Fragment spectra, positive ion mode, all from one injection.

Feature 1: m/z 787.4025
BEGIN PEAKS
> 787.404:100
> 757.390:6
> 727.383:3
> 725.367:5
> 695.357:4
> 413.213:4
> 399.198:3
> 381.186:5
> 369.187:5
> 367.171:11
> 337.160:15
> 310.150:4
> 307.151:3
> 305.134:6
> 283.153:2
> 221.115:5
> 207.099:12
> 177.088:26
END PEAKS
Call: Mass differences fit CH2O to 757.390, C2H4O2 to 727.383. RT 6.3 min.

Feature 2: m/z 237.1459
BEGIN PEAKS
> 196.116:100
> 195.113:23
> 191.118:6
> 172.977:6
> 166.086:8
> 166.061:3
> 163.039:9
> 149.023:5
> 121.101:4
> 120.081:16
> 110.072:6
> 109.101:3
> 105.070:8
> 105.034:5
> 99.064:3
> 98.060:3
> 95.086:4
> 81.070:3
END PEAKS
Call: No confident match or formula. RT 6.3 min.

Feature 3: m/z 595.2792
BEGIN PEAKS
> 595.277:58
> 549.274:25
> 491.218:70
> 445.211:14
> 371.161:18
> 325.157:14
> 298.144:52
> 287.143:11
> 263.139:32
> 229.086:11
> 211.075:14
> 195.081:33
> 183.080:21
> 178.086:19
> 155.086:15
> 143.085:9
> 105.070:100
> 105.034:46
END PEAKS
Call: Possibly a dimer of the ion at 298.144. Mass differences fit CH2O2 to 549.274. Low-mass fragments fit 155.086 C12H11+, 143.085 C11H11+, 105.070 C8H9+. RT 6.5 min.

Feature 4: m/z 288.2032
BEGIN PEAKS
> 288.203:100 = precursor
> 271.226:10
> 271.177:14 = C12H23N4O3+
> 247.145:55
> 229.154:5 = C11H21N2O3+
> 219.150:15
> 202.123:5
> 175.119:42 = C6H15N4O2+
> 174.128:17
> 158.093:9 = C6H12N3O2+
> 156.113:5 = C7H14N3O+
> 143.118:5 = C7H15N2O+
> 120.081:38 = C8H10N+
> 112.087:7 = C5H10N3+
> 109.102:4 = C8H13+
> 95.086:6 = C7H11+
> 86.097:19 = C5H12N+
> 81.070:4 = C6H9+
END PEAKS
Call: Likely formula C12H25N5O3 ([M+H]+, ion C12H26N5O3+). Class: Carboxylic acids and derivatives. Estimated probability 0.96. RT 6.5 min.

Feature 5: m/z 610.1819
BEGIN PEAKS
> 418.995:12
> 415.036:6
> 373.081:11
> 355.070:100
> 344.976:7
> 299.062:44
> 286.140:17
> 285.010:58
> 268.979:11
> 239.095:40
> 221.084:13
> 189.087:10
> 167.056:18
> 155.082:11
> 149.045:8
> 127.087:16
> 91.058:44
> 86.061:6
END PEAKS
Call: Likely siloxane background ion. Estimated probability 0.95. RT 6.6 min.

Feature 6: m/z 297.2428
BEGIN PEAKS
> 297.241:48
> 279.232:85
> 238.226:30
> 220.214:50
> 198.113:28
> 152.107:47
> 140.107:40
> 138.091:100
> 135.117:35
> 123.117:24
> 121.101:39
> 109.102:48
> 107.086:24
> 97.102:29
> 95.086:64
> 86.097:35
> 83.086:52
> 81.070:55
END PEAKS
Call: Mass differences fit H2O to 279.232. Low-mass fragments fit 135.117 C10H15+, 123.117 C9H15+, 121.101 C9H13+, 109.102 C8H13+, 107.086 C8H11+, 97.102 C7H13+, 95.086 C7H11+, 86.097 C5H12N+, 83.086 C6H11+, 81.070 C6H9+. Possible markers: 86.097 (leucine or isoleucine immonium). RT 6.6 min.

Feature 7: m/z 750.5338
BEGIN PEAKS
> 750.537:80 = precursor
> 705.478:11 = C37H69O12+
> 335.258:7 = C21H35O3+
> 317.245:7
> 291.232:44 = C19H31O2+
> 255.159:6 = C14H23O4+
> 247.207:25 = C17H27O+
> 177.112:28 = C8H17O4+
> 175.097:9 = C8H15O4+
> 165.091:13 = C10H13O2+
> 149.097:11 = C10H13O+
> 147.081:11 = C10H11O+
> 133.086:78 = C6H13O3+
> 131.070:12 = C6H11O3+
> 121.065:13 = C8H9O+
> 89.060:100 = C4H9O2+
> 87.044:31 = C4H7O2+
> 85.102:13 = C6H13+
END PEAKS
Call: Tentative composition C39H76NO12+. Estimated probability 0.64. RT 6.7 min.
Structure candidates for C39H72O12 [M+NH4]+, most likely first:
  CCCCCCCCCc1ccc(OCCOCCOCCOCCOCCOCCOCCOCCOCCOCCOCCOCC)cc1, p=0.13
  not listed, p=0.87

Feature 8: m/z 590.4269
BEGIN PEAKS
> 590.428:7 = precursor
> 573.400:20 = C31H57O9+
> 447.260:12 = C22H39O9+
> 335.258:8
> 291.232:47 = C19H31O2+
> 247.205:29 = C17H27O+
> 209.118:7 = C12H17O3+
> 177.112:21
> 165.091:22 = C10H13O2+
> 149.096:8 = C10H13O+
> 147.080:13 = C10H11O+
> 135.080:5 = C9H11O+
> 133.086:79
> 131.071:5 = C6H11O3+
> 121.065:32 = C8H9O+
> 89.060:100
> 87.045:13 = C4H7O2+
> 85.102:23 = C6H13+
END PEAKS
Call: Tentatively CCCCCCCCCc1ccc(OCCOCCOCCOCCOCCOCCOCCOCCO)cc1 or a related isomer (C31H56O9, [M+NH4]+). Class: Phenol ethers. Estimated probability 0.52. RT 6.8 min.
Structure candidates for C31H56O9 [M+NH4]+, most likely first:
  CCCCCCCCCc1ccc(OCCOCCOCCOCCOCCOCCOCCOCCO)cc1, p=0.30
  CCCCCCC(C)(C)c1ccc(OCCOCCOCCOCCOCCOCCOCCOCCO)cc1, p=0.20
  not listed, p=0.50

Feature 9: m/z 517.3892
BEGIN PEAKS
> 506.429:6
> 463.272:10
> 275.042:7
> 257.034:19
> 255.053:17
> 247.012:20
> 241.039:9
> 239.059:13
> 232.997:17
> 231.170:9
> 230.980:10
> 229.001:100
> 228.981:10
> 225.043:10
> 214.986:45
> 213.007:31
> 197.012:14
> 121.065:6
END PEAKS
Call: Low-mass fragments fit 121.065 C8H9O+. RT 6.8 min.

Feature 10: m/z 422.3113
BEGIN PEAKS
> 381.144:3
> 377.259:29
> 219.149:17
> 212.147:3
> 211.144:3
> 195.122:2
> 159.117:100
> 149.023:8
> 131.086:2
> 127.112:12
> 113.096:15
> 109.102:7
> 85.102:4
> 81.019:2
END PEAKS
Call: Low-mass fragments fit 159.117 C12H15+, 127.112 C8H15O+, 113.096 C7H13O+, 109.102 C8H13+. Ranked ion formulas (unconfirmed): C21H44NO7+ (56% of fragment height). RT 6.9 min.

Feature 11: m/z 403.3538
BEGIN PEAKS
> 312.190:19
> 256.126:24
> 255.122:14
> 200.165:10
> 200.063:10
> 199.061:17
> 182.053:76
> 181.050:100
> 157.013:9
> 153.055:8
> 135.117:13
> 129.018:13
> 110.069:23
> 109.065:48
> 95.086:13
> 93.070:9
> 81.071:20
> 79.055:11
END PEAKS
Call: Low-mass fragments fit 157.013 C6H5O5+, 153.055 C8H9O3+, 135.117 C10H15+, 129.018 C5H5O4+, 109.065 C7H9O+, 95.086 C7H11+, 93.070 C7H9+, 81.071 C6H9+, 79.055 C6H7+. RT 7.0 min.

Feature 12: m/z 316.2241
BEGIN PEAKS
> 275.134:8
> 256.264:3
> 217.155:11 = C10H21N2O3+
> 199.144:45 = C10H19N2O2+
> 171.149:100 = C9H19N2O+
> 157.134:3
> 118.087:3
> 86.097:5 = C5H12N+
END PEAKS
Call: Tentatively CC(C)C(N)C(=O)NC(C(=O)NC(C(=O)O)C(C)C)C(C)C or a related isomer (C15H29N3O4, [M+H]+). Estimated probability 0.51. RT 7.0 min.
Structure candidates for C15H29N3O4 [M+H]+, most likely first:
  CC(C)C(N)C(=O)NC(C(=O)NC(C(=O)O)C(C)C)C(C)C, p=0.42
  not listed, p=0.58

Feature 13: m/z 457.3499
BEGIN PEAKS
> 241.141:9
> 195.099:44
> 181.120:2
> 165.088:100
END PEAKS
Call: No confident match or formula. RT 7.1 min.

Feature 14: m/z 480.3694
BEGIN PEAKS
> 307.975:6
> 307.947:5
> 299.061:10
> 293.175:22 = C17H25O4+
> 225.043:8
> 223.064:9
> 198.134:5
> 167.034:12 = C8H7O4+
> 149.023:100 = C8H5O3+
> 133.087:6
> 127.148:5 = C9H19+
> 125.133:7 = C9H17+
> 89.060:10
> 85.102:21 = C6H13+
> 83.086:14 = C6H11+
END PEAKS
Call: Likely formula C28H46O5 ([M+NH4]+, ion C28H50NO5+). Class: Benzene and substituted derivatives. Estimated probability 0.84. RT 7.1 min.

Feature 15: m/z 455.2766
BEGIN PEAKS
> 455.278:100 = precursor
> 403.808:2
> 346.228:2
> 329.140:3
> 315.157:29 = C17H24NaO4+
> 308.046:3
> 245.129:2
> 171.006:5
> 141.128:6 = C9H17O+
> 86.097:2
END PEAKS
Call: Likely formula C26H40O5 ([M+Na]+, ion C26H40NaO5+). Class: Benzene and substituted derivatives. Estimated probability 0.81. RT 7.2 min.

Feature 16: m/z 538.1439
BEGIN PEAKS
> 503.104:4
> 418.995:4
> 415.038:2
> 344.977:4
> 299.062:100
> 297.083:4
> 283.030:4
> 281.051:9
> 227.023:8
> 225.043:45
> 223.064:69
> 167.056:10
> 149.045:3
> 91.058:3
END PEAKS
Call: Likely siloxane background ion. Estimated probability 0.95. RT 7.7 min.

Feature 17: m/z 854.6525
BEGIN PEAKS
> 419.315:7 = C26H43O4+
> 308.126:2
> 308.097:3
> 293.175:8 = C17H25O4+
> 275.164:7 = C17H23O3+
> 167.034:6 = C8H7O4+
> 149.023:100 = C8H5O3+
> 127.148:14 = C9H19+
> 85.102:57 = C6H13+
END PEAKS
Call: Tentative composition C52H88NO8+. Another ion of the same compound would help confirm this. Estimated probability 0.72. RT 8.1 min.

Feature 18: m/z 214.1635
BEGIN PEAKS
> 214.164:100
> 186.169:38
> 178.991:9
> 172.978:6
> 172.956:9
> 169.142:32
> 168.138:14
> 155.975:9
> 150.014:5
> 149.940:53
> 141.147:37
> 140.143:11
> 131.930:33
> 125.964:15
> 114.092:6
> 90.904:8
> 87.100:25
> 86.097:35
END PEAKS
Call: Mass differences fit CO to 186.169, CH3NO to 169.142. Low-mass fragments fit 140.143 C9H18N+, 86.097 C5H12N+. Possible markers: 86.097 (leucine or isoleucine immonium). RT 9.0 min.

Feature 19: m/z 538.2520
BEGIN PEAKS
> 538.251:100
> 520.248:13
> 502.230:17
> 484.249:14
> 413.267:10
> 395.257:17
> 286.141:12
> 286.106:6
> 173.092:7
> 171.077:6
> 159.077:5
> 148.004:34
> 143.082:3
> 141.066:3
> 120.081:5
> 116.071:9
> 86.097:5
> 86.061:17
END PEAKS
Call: Mass differences fit 2 H2O to 502.230. Low-mass fragments fit 173.092 C7H13N2O3+, 171.077 C7H11N2O3+, 159.077 C6H11N2O3+, 143.082 C6H11N2O2+, 141.066 C6H9N2O2+, 120.081 C8H10N+, 116.071 C5H10NO2+, 86.097 C5H12N+, 86.061 C4H8NO+. RT 9.0 min.

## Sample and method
Instrument: Q Exactive
Extract: PPL SPE, not acidified
Medium: iron-free medium
Run type: medium control
Study: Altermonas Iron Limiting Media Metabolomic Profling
